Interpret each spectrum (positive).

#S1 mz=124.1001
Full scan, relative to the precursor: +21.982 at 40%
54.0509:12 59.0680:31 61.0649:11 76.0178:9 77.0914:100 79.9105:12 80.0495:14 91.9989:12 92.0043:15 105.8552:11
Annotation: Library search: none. No formula scored well. By mass alone: 80.0495 C5H6N+. It comes off at 938 s. Energy setting: 53.

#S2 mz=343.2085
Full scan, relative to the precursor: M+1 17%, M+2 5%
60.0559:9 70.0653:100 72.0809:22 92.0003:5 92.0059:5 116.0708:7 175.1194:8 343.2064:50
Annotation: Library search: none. No formula scored well. By mass alone: 116.0708 C5H10NO2+, 72.0809 C4H10N+, 70.0653 C4H8N+. Often a marker: 70.0653 (proline immonium); isomers are possible. It comes off at 1012 s. Energy setting: 53.

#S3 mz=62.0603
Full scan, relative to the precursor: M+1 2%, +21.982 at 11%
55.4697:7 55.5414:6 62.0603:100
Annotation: Tentative composition C2H8NO+. May be an in-source fragment. It comes off at 1114 s. Energy setting: 53.

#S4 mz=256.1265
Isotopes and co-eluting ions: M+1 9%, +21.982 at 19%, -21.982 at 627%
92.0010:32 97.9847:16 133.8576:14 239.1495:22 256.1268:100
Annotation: Likely Seryl-lysine, NCCCCC(NC(=O)C(N)CO)C(=O)O or a close isomer (C9H19N3O4, [M+Na]+). Likely class: Carboxylic acids and derivatives. This ion alone may not settle the call. Estimated probability 0.71. It comes off at 1137 s. Energy setting: 53.
Annotated peaks: 256.1268 precursor | 97.9847 CHNNaO3+ | 92.0010 C4N2O+•

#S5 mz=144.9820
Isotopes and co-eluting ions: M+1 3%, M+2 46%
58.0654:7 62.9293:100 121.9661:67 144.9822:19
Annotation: Likely inorganic or metal-containing ion. Estimated probability 0.80. It comes off at 1201 s. Energy setting: 53.

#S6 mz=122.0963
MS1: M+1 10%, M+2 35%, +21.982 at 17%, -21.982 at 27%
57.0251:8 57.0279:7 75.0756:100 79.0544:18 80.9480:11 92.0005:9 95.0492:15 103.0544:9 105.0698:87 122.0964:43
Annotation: Composition C8H12N+; not identified further. It comes off at 1210 s. Energy setting: 53.

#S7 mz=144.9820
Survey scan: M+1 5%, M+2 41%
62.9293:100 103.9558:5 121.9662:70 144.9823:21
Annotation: Likely inorganic or metal-containing ion. Estimated probability 0.80. It comes off at 1223 s. Energy setting: 53.

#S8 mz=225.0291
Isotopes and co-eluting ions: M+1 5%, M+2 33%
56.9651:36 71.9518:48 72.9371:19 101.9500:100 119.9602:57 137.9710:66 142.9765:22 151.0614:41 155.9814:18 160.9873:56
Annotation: Likely inorganic or metal-containing ion. Estimated probability 0.80. It comes off at 1223 s. Energy setting: 53.

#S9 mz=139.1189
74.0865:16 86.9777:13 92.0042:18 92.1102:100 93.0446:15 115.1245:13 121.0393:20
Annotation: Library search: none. No formula scored well. It comes off at 1230 s. Energy setting: 53.

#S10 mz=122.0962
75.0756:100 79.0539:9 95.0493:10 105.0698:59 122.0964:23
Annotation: Composition C8H12N+; not identified further. Much of the strong signal is not assigned to this ion. The spectrum may be mixed. It comes off at 1233 s. Energy setting: 53.

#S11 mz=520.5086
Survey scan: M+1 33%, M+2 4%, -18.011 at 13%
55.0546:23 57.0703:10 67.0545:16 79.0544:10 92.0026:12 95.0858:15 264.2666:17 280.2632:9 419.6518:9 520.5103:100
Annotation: Tentatively the lipid Cer 34:1;O2 (C34H67NO3, [M+H-H2O]+). Estimated probability 0.61. It comes off at 1307 s. Energy setting: 53.
Annotated peaks: 520.5103 precursor | 280.2632 C18H34NO+ | 95.0858 C7H11+ | 79.0544 C6H7+ | 67.0545 C5H7+ | 57.0703 C4H9+ | 55.0546 C4H7+

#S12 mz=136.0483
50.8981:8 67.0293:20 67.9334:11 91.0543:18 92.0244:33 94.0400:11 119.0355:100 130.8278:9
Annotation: Composition C4H7N3NaO+; not identified further. This ion alone may not settle the call. The spectrum may be mixed. It comes off at 1329 s. Energy setting: 53.

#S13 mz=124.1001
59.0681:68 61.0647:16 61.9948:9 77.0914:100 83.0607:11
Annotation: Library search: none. No formula scored well. By mass alone: 83.0607 C4H7N2+. The spectrum may be mixed. It comes off at 1352 s. Energy setting: 53.

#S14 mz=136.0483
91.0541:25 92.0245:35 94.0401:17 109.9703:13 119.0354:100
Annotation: Composition C4H7N3NaO+; not identified further. This ion alone may not settle the call. The spectrum may be mixed. It comes off at 1400 s. Energy setting: 53.

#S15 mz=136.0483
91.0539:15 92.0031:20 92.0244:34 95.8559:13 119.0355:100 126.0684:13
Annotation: Composition C4H7N3NaO+; not identified further. This ion alone may not settle the call. The spectrum may be mixed. It comes off at 1445 s. Energy setting: 53.

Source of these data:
Source: Mus musculus
Instrument: Thermo Q Exactive Orbitrap
This injection: material: duodenum intestinal content; time: 4 h after injection; treatment: vehicle (saline); sample source: Intestinal content; chromatography: HILIC; Merck SeQuant ZIC-HILIC (150 x 2.1 mm, 5 µm); treatment group: Vehicle
Project: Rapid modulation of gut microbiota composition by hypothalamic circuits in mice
